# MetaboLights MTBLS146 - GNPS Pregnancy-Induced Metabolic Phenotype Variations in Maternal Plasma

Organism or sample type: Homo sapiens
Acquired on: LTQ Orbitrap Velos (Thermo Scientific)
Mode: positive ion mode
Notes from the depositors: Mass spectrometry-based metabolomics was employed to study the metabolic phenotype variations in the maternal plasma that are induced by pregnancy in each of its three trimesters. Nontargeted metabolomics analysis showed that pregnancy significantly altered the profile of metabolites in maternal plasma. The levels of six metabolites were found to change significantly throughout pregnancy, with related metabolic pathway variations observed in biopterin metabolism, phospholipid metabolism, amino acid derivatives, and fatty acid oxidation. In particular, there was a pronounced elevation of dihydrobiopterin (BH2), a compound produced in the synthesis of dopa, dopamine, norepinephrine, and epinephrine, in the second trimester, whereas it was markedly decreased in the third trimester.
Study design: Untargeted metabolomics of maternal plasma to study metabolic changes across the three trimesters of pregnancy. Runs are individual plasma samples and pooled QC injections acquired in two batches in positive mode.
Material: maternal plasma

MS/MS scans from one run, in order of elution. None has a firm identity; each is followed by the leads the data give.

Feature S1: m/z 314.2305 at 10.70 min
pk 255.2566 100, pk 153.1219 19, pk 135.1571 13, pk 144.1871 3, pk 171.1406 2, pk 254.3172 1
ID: Ion formula probably C17H32NO4+. A better scan would help confirm this. Much of the strong signal is not assigned to this ion.

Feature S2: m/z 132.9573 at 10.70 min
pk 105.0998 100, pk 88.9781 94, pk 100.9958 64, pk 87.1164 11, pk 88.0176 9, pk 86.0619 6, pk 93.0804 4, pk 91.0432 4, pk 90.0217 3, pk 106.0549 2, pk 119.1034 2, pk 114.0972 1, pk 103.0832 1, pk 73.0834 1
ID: Reads as inorganic or metal-containing ion. A better scan would help confirm this. Estimated probability 0.67.

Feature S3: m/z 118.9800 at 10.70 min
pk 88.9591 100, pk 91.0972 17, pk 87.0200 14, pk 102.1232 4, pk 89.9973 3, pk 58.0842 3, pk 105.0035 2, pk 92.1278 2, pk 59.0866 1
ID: Reads as inorganic or metal-containing ion. A better scan would help confirm this. Estimated probability 0.78.

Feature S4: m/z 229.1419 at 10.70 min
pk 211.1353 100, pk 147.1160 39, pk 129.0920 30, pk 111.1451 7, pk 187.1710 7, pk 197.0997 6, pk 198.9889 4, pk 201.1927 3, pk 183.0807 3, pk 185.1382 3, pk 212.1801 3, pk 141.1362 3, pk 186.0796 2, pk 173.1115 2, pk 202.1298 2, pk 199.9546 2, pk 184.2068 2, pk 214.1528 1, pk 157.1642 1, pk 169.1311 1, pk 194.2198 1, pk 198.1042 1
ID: Ion formula C12H21O4+; adduct and structure open. A better scan would help confirm this.

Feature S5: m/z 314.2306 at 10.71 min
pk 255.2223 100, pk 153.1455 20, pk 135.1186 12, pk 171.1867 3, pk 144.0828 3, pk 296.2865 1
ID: Ion formula probably C17H32NO4+. A better scan would help confirm this. Much of the strong signal is not assigned to this ion.

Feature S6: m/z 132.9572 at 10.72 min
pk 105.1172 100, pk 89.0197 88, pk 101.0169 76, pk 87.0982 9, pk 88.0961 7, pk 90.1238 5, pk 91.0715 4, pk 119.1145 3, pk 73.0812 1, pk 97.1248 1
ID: Reads as inorganic or metal-containing ion. A better scan would help confirm this. Estimated probability 0.52.

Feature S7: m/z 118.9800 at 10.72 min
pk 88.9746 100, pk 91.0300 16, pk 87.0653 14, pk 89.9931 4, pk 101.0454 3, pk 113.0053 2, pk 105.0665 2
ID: Reads as inorganic or metal-containing ion. A better scan would help confirm this. Estimated probability 0.78.

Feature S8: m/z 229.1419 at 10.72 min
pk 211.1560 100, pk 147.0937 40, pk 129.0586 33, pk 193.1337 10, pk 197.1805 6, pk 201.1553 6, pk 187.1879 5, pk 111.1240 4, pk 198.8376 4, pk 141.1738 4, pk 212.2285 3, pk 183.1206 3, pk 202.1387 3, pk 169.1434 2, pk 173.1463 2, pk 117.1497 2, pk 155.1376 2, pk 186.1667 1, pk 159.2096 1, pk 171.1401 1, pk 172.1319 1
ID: Ion formula probably C12H21O4+. A better scan would help confirm this. Much of the strong signal is not assigned to this ion.

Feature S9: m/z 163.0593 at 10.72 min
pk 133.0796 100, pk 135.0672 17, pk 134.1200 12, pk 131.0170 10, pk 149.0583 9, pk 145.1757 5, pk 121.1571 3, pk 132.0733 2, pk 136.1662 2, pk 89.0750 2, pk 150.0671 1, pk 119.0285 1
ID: Ion formula probably C6H11O5+. A better scan would help confirm this. Much of the strong signal is not assigned to this ion.

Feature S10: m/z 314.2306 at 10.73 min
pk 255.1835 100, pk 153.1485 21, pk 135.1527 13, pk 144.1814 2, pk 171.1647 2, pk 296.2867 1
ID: Ion formula probably C17H32NO4+. A better scan would help confirm this. Estimated probability 0.68.

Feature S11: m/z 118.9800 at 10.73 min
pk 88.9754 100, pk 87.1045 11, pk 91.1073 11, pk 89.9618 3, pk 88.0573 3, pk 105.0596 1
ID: Reads as inorganic or metal-containing ion. A better scan would help confirm this. Estimated probability 0.78.

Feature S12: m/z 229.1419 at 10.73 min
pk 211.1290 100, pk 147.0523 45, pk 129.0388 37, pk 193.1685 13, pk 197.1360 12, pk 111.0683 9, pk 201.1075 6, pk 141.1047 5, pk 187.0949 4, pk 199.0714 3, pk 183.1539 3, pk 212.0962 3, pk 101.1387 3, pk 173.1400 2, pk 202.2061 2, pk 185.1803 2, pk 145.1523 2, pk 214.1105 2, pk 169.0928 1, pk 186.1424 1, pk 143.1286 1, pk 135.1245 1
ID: Ion formula C12H21O4+; adduct and structure open. A better scan would help confirm this. Much of the strong signal is not assigned to this ion.

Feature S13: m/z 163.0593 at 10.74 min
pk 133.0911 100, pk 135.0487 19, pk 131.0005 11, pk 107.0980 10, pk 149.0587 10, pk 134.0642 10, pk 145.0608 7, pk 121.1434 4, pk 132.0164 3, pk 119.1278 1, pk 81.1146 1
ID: Ion formula probably C6H11O5+. A better scan would help confirm this. Much of the strong signal is not assigned to this ion.

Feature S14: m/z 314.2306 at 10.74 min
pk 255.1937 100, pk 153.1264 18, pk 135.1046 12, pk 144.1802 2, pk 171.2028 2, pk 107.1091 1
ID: Ion formula probably C17H32NO4+. A better scan would help confirm this. Estimated probability 0.60.
Peak assignments: m/z 153.1264 C10H17O+; m/z 255.1937 C15H27O3+ loss of C2H5NO

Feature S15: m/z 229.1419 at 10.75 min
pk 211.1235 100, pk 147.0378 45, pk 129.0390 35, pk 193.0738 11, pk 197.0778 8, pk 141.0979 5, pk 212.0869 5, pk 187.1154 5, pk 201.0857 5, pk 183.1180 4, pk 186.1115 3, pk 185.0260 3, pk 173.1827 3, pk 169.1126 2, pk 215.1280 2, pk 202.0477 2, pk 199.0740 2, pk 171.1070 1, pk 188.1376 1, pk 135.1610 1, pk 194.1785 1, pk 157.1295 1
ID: Ion formula probably C12H21O4+. A better scan would help confirm this. Much of the strong signal is not assigned to this ion.

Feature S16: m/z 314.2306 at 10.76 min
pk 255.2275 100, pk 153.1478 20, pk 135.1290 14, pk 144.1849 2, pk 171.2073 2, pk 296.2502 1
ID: Ion formula probably C17H32NO4+. A better scan would help confirm this. Much of the strong signal is not assigned to this ion.

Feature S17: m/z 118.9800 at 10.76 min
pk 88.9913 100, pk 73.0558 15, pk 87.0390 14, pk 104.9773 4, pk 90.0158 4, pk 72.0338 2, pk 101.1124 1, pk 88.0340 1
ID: Reads as inorganic or metal-containing ion. A better scan would help confirm this. Estimated probability 0.78.

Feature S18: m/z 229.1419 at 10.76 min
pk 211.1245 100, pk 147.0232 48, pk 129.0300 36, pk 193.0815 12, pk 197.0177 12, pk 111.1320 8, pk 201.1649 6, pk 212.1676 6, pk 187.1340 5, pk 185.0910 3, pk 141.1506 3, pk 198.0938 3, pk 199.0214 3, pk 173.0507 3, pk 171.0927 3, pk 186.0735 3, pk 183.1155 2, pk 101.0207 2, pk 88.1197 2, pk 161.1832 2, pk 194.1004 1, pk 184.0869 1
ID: Ion formula probably C12H21O4+. A better scan would help confirm this. Much of the strong signal is not assigned to this ion.

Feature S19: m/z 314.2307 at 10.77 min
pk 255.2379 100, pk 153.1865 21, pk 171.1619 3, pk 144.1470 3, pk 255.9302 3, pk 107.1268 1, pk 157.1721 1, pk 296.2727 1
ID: Ion formula probably C17H32NO4+. A better scan would help confirm this. Much of the strong signal is not assigned to this ion.

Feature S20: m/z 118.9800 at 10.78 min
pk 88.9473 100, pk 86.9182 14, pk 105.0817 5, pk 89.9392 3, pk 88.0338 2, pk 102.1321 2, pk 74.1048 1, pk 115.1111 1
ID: Reads as inorganic or metal-containing ion. Estimated probability 0.65.

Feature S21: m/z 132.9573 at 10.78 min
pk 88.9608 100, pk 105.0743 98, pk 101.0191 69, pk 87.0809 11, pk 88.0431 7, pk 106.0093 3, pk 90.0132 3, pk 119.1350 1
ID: Reads as inorganic or metal-containing ion. A better scan would help confirm this. Estimated probability 0.68.

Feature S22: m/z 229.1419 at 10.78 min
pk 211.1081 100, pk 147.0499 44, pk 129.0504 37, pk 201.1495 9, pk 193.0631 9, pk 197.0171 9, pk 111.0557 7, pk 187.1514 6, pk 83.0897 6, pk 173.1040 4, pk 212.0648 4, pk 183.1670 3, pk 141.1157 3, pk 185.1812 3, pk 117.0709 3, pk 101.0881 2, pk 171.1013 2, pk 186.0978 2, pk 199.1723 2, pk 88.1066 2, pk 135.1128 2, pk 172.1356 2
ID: Ion formula probably C12H21O4+. A better scan would help confirm this. Much of the strong signal is not assigned to this ion.
